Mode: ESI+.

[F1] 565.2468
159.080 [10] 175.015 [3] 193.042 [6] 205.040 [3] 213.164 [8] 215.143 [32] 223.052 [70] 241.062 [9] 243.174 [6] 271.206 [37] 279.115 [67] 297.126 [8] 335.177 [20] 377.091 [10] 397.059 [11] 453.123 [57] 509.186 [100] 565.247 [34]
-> Tentative composition C29H43O7P2+. (p = 0.58). Eluted at 12.2 min.
Peak assignments: m/z 159.080 C11H11O+ | m/z 213.164 C16H21+ | m/z 215.143 C15H19O+ | m/z 223.052 C11H12O3P+ | m/z 241.062 C11H14O4P+ | m/z 243.174 C17H23O+ | m/z 271.206 C19H27O+ | m/z 279.115 C15H20O3P+ | m/z 297.126 C15H22O4P+ | m/z 335.177 C19H28O3P+ | m/z 377.091 C15H23O7P2+ (loss of C14H20) | m/z 397.059 C17H19O7P2+ (loss of C12H24) | m/z 453.123 C21H27O7P2+ (loss of C8H16) | m/z 509.186 C25H35O7P2+ (loss of C4H8) | m/z 565.247 C29H43O7P2+ (precursor)

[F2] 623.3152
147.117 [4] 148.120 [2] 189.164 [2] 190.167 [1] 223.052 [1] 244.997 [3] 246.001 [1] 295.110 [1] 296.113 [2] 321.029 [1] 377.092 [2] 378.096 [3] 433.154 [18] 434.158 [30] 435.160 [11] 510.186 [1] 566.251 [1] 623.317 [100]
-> Tentative composition C33H51O7P2+. The selected precursor is its M+2 isotope peak. Eluted at 12.2 min.

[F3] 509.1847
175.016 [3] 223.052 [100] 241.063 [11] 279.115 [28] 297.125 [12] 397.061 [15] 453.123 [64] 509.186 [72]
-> Reads as metal adduct ion. (p = 0.66). Eluted at 12.3 min.

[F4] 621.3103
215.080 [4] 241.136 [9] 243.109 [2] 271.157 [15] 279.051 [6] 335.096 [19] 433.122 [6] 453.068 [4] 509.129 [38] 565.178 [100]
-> The ion is C33H51O7P2+. A better scan would help confirm this. Much of the strong signal is not assigned to this ion. Eluted at 12.4 min.

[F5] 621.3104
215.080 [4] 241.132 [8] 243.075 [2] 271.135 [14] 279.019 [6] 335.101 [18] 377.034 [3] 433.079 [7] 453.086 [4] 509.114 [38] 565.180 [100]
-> The ion is C33H51O7P2+. A better scan would help confirm this. Much of the strong signal is not assigned to this ion. Eluted at 12.5 min.

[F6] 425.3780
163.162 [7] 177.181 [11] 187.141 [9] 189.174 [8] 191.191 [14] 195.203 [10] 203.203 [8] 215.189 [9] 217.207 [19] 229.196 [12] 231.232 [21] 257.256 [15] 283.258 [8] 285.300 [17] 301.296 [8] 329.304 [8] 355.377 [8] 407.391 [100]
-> Tentative composition C30H49O+. A better scan would help confirm this. Much of the strong signal is not assigned to this ion. Eluted at 12.6 min.

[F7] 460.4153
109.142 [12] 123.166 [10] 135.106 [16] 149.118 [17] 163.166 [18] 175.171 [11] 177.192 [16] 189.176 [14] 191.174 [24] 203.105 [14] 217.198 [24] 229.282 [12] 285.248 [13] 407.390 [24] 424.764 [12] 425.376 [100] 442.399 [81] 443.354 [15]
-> Tentative composition C30H54NO2+. Eluted at 12.6 min.

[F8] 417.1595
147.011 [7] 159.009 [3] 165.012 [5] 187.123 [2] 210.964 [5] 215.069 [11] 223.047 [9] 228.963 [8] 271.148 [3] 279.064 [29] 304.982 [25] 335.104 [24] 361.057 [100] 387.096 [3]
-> Tentative composition C19H31O6P2+. A better scan would help confirm this. Much of the strong signal is not assigned to this ion. Eluted at 12.6 min.

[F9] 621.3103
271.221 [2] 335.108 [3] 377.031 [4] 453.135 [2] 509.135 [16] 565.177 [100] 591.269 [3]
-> Tentative composition C33H51O7P2+. A better scan would help confirm this. Much of the strong signal is not assigned to this ion. Eluted at 12.9 min.

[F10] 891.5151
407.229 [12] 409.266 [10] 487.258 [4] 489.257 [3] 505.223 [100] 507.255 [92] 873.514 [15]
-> Tentative composition C50H77NaO10P+. A better scan would help confirm this. Eluted at 12.9 min.

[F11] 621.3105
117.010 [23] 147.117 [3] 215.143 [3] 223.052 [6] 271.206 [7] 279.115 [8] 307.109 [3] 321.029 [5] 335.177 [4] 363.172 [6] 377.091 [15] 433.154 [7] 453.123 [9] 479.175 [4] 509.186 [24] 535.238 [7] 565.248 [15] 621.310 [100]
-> Tentatively CC(C)(C)c1ccc(OP2OCC3(CO2)COP(=O)(Oc2ccc(C(C)(C)C)cc2C(C)(C)C)OC3)c(C(C)(C)C)c1 (C33H50O7P2, [M+H]+). (p = 0.55). Eluted at 13.0 min.
Peak assignments: m/z 147.117 C11H15+ | m/z 215.143 C15H19O+ | m/z 223.052 C11H12O3P+ | m/z 271.206 C19H27O+ | m/z 279.115 C15H20O3P+ | m/z 307.109 C16H20O4P+ | m/z 321.029 C11H15O7P2+ | m/z 335.177 C19H28O3P+ | m/z 363.172 C20H28O4P+ | m/z 377.091 C15H23O7P2+ | m/z 433.154 C19H31O7P2+ (loss of C14H20) | m/z 453.123 C21H27O7P2+ (loss of C12H24) | m/z 479.175 C24H33O6P2+ (loss of C9H18O) | m/z 509.186 C25H35O7P2+ (loss of C8H16) | m/z 535.238 C28H41O6P2+ (loss of C5H10O) | m/z 565.248 C29H43O7P2+ (loss of C4H8) | m/z 621.310 C33H51O7P2+ (precursor)
Structure candidates for C33H50O7P2 [M+H]+, most likely first: CC(C)(C)c1ccc(OP2OCC3(CO2)COP(=O)(Oc2ccc(C(C)(C)C)cc2C(C)(C)C)OC3)c(C(C)(C)C)c1 (55%) | something else (45%)

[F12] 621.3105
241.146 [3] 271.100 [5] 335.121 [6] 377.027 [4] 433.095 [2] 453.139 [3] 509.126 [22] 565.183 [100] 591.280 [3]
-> The ion is C33H51O7P2+. A better scan would help confirm this. Much of the strong signal is not assigned to this ion. Eluted at 13.0 min.

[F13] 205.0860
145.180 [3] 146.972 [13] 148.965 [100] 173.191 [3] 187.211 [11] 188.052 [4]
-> Tentative composition C12H13O3+. A better scan would help confirm this. Much of the strong signal is not assigned to this ion. Eluted at 13.1 min.

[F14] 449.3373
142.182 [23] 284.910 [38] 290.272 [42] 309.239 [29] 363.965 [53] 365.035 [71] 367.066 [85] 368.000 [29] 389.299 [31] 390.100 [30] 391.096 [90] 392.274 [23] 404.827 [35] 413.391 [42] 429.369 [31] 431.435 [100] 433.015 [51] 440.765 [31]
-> Tentative composition C26H45N2O4+. A better scan would help confirm this. Much of the strong signal is not assigned to this ion. Eluted at 13.1 min.

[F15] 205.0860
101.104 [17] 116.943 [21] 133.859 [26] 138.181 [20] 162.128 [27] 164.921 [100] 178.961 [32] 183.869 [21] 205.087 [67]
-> Reads as inorganic or metal-containing ion. A better scan would help confirm this. (p = 0.78). Eluted at 13.3 min.

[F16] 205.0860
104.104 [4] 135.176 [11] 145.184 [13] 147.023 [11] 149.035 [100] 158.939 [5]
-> Tentative composition C12H13O3+. A better scan would help confirm this. Much of the strong signal is not assigned to this ion. Eluted at 13.3 min.

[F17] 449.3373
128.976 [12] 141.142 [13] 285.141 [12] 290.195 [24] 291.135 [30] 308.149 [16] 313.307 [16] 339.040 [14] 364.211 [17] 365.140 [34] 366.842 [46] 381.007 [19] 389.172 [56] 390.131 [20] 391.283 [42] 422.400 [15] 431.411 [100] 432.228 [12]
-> Tentative composition C26H45N2O4+. A better scan would help confirm this. Much of the strong signal is not assigned to this ion. Eluted at 13.5 min.

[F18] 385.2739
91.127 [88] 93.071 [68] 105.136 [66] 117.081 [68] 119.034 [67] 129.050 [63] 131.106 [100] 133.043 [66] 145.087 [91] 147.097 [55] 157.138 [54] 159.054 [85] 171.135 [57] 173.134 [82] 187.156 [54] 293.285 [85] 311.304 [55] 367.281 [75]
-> The ion is C25H37O3+. A better scan would help confirm this. Much of the strong signal is not assigned to this ion. Eluted at 13.8 min.

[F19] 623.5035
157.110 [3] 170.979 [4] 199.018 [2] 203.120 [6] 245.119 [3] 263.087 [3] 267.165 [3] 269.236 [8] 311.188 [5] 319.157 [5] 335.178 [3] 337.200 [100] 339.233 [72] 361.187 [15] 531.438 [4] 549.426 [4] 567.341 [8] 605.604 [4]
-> Tentative composition C41H67O4+. A better scan would help confirm this. Much of the strong signal is not assigned to this ion. Eluted at 14.0 min.

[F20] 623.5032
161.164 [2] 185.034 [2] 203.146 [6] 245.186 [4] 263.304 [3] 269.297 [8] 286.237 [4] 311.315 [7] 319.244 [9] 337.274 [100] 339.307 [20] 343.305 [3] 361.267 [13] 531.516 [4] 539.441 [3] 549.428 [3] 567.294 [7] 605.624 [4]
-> Tentative composition C41H67O4+. Likely class: Glycerolipids. (p = 0.76). Eluted at 14.1 min.
Peak assignments: m/z 337.274 C21H37O3+

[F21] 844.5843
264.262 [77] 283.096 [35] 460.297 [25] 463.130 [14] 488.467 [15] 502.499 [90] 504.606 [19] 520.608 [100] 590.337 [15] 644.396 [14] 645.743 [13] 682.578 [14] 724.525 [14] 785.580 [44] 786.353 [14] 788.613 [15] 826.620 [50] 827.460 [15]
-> Tentative composition C49H83NO8P+. Eluted at 14.2 min.

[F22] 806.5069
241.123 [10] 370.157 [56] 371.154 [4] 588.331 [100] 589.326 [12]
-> Likely formula C48H69N3O6 ([M+Na]+, ion C48H69N3NaO6+). Likely class: Benzene and substituted derivatives. A better scan would help confirm this. (p = 0.75). Eluted at 14.2 min.
Peak assignments: m/z 241.123 C16H17O2+
Structure candidates for C48H69N3O6 [M+Na]+, most likely first: Irganox 3114, CC(C)(C)c1cc(Cn2c(=O)n(Cc3cc(C(C)(C)C)c(O)c(C(C)(C)C)c3)c(=O)n(Cc3cc(C(C)(C)C)c(O)c(C(C)(C)C)c3)c2=O)cc(C(C)(C)C)c1O (30%) | something else (70%)

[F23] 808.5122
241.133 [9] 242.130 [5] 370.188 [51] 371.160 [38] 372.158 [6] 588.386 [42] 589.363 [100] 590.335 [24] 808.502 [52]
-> Tentative composition C48H69N3NaO6+. The selected precursor is its M+2 isotope peak. (p = 0.65). Eluted at 14.3 min.

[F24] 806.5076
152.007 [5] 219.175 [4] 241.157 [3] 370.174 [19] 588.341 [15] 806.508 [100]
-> [M+Na]+ of C48H69N3O6; a weak lead is CC(C)Cc1cc(Cn2c(=O)n(Cc3cc(CC(C)C)c(O)c(C(C)(C)C)c3)c(=O)n(Cc3cc(CC(C)C)c(O)c(C(C)(C)C)c3)c2=O)cc(C(C)(C)C)c1O or something close to it. Likely class: Benzene and substituted derivatives. (p = 0.51). Eluted at 14.3 min.
Peak assignments: m/z 152.007 C3H3N3NaO3+ | m/z 219.175 C15H23O+ | m/z 241.157 C15H22NaO+ | m/z 370.174 C18H25N3NaO4+ | m/z 806.508 C48H69N3NaO6+ (precursor)
Structure candidates for C48H69N3O6 [M+Na]+, most likely first: Irganox 3114, CC(C)(C)c1cc(Cn2c(=O)n(Cc3cc(C(C)(C)C)c(O)c(C(C)(C)C)c3)c(=O)n(Cc3cc(C(C)(C)C)c(O)c(C(C)(C)C)c3)c2=O)cc(C(C)(C)C)c1O (30%) | CC(C)Cc1cc(Cn2c(=O)n(Cc3cc(CC(C)C)c(O)c(C(C)(C)C)c3)c(=O)n(Cc3cc(CC(C)C)c(O)c(C(C)(C)C)c3)c2=O)cc(C(C)(C)C)c1O (3%) | something else (67%)

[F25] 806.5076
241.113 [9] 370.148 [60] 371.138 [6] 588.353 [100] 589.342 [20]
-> Likely formula C48H69N3O6 ([M+Na]+, ion C48H69N3NaO6+). Likely class: Benzene and substituted derivatives. A better scan would help confirm this. (p = 0.75). Eluted at 14.4 min.
Peak assignments: m/z 370.148 C27H18N2+• | m/z 588.353 C34H49N2NaO5+• | m/z 589.342 C37H46N2NaO3+
Structure candidates for C48H69N3O6 [M+Na]+, most likely first: Irganox 3114, CC(C)(C)c1cc(Cn2c(=O)n(Cc3cc(C(C)(C)C)c(O)c(C(C)(C)C)c3)c(=O)n(Cc3cc(C(C)(C)C)c(O)c(C(C)(C)C)c3)c2=O)cc(C(C)(C)C)c1O (30%) | something else (70%)

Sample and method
Sample origin: Homo sapiens
Acquired on: LTQ Orbitrap Velos
Treatment: mock infection
Strain: Huh7 cell line
Material: cultured cells (lipid extract)
Method: positive ion mode lipidomics, LC-MS/MS
Time: 48 h post infection
Study: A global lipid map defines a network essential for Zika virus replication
